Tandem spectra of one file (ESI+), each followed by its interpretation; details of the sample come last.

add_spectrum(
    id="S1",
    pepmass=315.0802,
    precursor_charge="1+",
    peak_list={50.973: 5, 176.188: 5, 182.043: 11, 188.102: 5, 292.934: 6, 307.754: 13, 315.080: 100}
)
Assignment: Ion formula probably C10H16N2NaO8+. Observed at 1.4 min.

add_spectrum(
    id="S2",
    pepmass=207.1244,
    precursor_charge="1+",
    peak_list={83.061: (21, "C4H7N2+"), 84.045: (9, "C4H6NO+"), 115.964: 100, 124.087: (22, "C6H10N3+"), 133.975: 33, 148.087: (35, "C8H10N3+"), 165.113: (85, "C8H13N4+"), 166.097: (38, "C8H12N3O+"), 184.001: 14, 207.124: (36, "C10H15N4O+ (precursor)")}
)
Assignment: Ion formula C10H15N4O+; adduct and structure open. Observed at 4.9 min.

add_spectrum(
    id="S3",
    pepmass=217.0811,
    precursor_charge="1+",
    peak_list={56.050: (16, "C3H6N+"), 58.066: (9, "C3H8N+"), 70.066: (6, "C4H8N+"), 76.939: 4, 102.055: (100, "C4H8NO2+"), 130.050: (29, "C5H8NO3+"), 143.081: (24, "C6H11N2O2+"), 171.076: (11, "C7H11N2O3+"), 189.087: (83, "C7H13N2O4+"), 217.082: (18, "C8H13N2O5+ (precursor)")}
)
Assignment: C8H13N2O5+; most likely C8H12N2O5 as [M+H]+. No structure assigned. Class: Carboxylic acids and derivatives. Observed at 0.5 min.
Chance of each structure: 0.29 2-[4-(carboxymethyl)-3-oxopiperazin-1-yl]acetic acid, O=C(O)CN1CCN(CC(=O)O)C(=O)C1 as [M+H]+; 0.18 Ethylenediaminetriacetic acid, O=C(O)CNCCN(CC(=O)O)CC(=O)O as [M+H-H2O]+; 0.53 not listed

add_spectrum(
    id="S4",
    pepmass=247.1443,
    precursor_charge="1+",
    peak_list={60.082: (42, "C3H10N+ protonated trimethylamine"), 76.927: 6, 118.066: (4, "C8H8N+ (piece *c1c[nH]c2ccccc12)"), 144.081: (5, "C10H10N+"), 146.060: (40, "C9H8NO+"), 160.061: 8, 188.071: (100, "C11H10NO2+ (piece *C(Cc1c[nH]c2ccccc12)C(=O)O)")}
)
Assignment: [M]+ of C14H19N2O2, probably Hypaphorine, C[N+](C)(C)C(Cc1c[nH]c2ccccc12)C(=O)O. Class: Carboxylic acids and derivatives. Observed at 1.2 min.
Chance of each structure for C14H19N2O2 [M]+: 0.90 Hypaphorine, C[N+](C)(C)C(Cc1c[nH]c2ccccc12)C(=O)O; 0.10 not listed

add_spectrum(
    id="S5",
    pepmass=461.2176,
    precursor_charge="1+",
    peak_list={76.911: 12, 173.060: (12, "C11H9O2+"), 197.096: (26, "C14H13O+"), 215.107: (29, "C14H15O2+"), 225.128: (20, "C16H17O+"), 243.138: (14, "C16H19O2+"), 267.174: (100, "C19H23O+"), 277.818: 8, 285.185: (95, "C19H25O2+"), 296.906: 8}
)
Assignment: C25H33O8+; most likely C25H32O8 as [M+H]+. No structure assigned. Observed at 4.2 min.

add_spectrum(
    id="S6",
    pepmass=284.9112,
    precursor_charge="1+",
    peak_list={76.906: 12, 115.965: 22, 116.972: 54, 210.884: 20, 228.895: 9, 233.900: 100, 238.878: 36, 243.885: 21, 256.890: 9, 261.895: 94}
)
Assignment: Likely inorganic or metal-containing ion. Observed at 5.9 min.

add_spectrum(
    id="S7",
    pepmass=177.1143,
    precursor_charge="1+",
    peak_list={82.053: 20, 83.057: 15, 95.061: (22, "C5H7N2+"), 122.071: (9, "C6H8N3+"), 135.077: 10, 136.085: 25, 137.095: (14, "C7H11N3+•"), 150.103: (9, "C8H12N3+"), 160.087: (9, "C9H10N3+"), 177.113: (100, "C9H13N4+ (precursor)")}
)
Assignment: Ion formula C9H13N4+; adduct and structure open. Observed at 10.0 min.

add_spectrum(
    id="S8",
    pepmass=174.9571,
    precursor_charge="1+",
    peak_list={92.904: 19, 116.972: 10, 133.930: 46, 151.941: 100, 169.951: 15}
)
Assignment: Likely inorganic or metal-containing ion. Observed at 6.0 min.

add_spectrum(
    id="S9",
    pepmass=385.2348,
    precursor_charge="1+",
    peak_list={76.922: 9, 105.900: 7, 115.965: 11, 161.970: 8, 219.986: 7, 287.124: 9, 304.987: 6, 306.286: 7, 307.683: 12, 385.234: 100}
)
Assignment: Ion formula probably C22H34NaO4+. A better scan would help confirm this. Observed at 6.9 min.

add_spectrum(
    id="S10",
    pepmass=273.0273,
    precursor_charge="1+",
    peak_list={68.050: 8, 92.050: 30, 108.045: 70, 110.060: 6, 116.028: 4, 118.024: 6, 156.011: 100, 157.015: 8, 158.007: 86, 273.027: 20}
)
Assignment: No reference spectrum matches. No confident formula. By mass alone: 110.060 C6H8NO+, 108.045 C6H6NO+, 92.050 C6H6N+, 68.050 C4H6N+. Observed at 2.4 min.

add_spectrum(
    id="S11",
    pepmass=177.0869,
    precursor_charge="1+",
    peak_list={56.050: (33, "C3H6N+"), 102.055: (100, "C4H8NO2+ (piece *CCNCC(=O)O)"), 128.951: 3, 131.082: (5, "C5H11N2O2+"), 159.076: 4, 160.061: 3, 177.088: (12, "C6H13N2O4+ (precursor)")}
)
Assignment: [M+H]+ of C6H12N2O4, probably Ethylenediaminediacetic acid, O=C(O)CNCCNCC(=O)O. Class: Carboxylic acids and derivatives. Observed at 0.7 min.
Chance of each structure for C6H12N2O4 [M+H]+: 0.71 Ethylenediaminediacetic acid, O=C(O)CNCCNCC(=O)O; 0.11 2-[2-aminoethyl(carboxymethyl)amino]acetic acid, NCCN(CC(=O)O)CC(=O)O; 0.18 not listed

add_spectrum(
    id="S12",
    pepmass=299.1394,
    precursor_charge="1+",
    peak_list={74.040: 6, 76.907: 7, 93.005: 5, 225.103: (9, "C14H13N2O+"), 271.144: (14, "C16H19N2O2+"), 299.139: (100, "C17H19N2O3+ (precursor)")}
)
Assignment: C17H19N2O3+; most likely C17H18N2O3 as [M+H]+. No structure assigned. Observed at 3.8 min.

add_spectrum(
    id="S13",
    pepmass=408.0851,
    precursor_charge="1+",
    peak_list={258.031: (16, "C14H9ClNO2+"), 286.026: (100, "C15H9ClNO3+"), 304.037: (49, "C15H11ClNO4+"), 332.068: (9, "C17H15ClNO4+"), 362.042: (12, "C17H13ClNO6+"), 408.084: (18, "C19H19ClNO7+ (precursor)")}
)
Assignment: Tentatively CCOC(=O)c1c(COCC(=O)O)nc(C)c(C(=O)O)c1-c1ccccc1Cl (C19H18ClNO7, [M+H]+). Class: Benzene and substituted derivatives. Observed at 3.2 min.
Chance of each structure for C19H18ClNO7 [M+H]+: 0.70 CCOC(=O)c1c(COCC(=O)O)nc(C)c(C(=O)O)c1-c1ccccc1Cl; 0.03 CCOC(=O)c1c(C)nc(CO)c(C(=O)OCC(=O)O)c1-c1ccccc1Cl (in silico); 0.27 not listed

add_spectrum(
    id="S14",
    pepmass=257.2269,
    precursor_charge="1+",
    peak_list={81.070: (8, "C6H9+"), 95.086: (14, "C7H11+"), 109.101: (11, "C8H13+"), 135.117: (12, "C10H15+"), 140.068: 36, 147.117: (24, "C11H15+"), 149.132: (8, "C11H17+"), 161.132: (23, "C12H17+"), 175.148: (15, "C13H19+"), 257.226: (100, "C19H29+ (precursor)")}
)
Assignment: Ion formula C19H29+; adduct and structure open. Observed at 3.9 min.
Chance of each structure: 0.08 Androstane-3,17-diol, CC12CCC3C(CCC4CC(O)CCC43C)C1CCC2O as [M+H-2H2O]+; 0.08 CC12CCCC1C1CC=C3CC(O)CCC3(C)C1CC2 as [M+H-H2O]+; 0.08 CC12CCCC=C1CCC1C2CCC2(C)C(O)CCC12 as [M+H-H2O]+; 0.76 not listed

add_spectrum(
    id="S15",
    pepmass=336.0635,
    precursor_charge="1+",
    peak_list={258.031: (30, "C14H9ClNO2+"), 286.026: (100, "C15H9ClNO3+"), 318.052: (14, "C16H13ClNO4+"), 336.063: (19, "C16H15ClNO5+ (precursor)")}
)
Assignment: Tentatively COC(=O)c1c(C)nc(CO)c(C(=O)O)c1-c1ccccc1Cl or a related isomer (C16H14ClNO5, [M+H]+). Observed at 3.0 min.
Chance of each structure for C16H14ClNO5 [M+H]+: 0.41 COC(=O)c1c(C)nc(CO)c(C(=O)O)c1-c1ccccc1Cl; 0.59 not listed

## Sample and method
Sample origin: Homo sapiens
Acquired on: Q Exactive
Material: blood plasma
Method: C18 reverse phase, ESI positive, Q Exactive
Clinical group: rheumatoid arthritis
Treatment: anti-inflammatory diet
Extract: methanol-water (1:1)
Time: visit T1
Data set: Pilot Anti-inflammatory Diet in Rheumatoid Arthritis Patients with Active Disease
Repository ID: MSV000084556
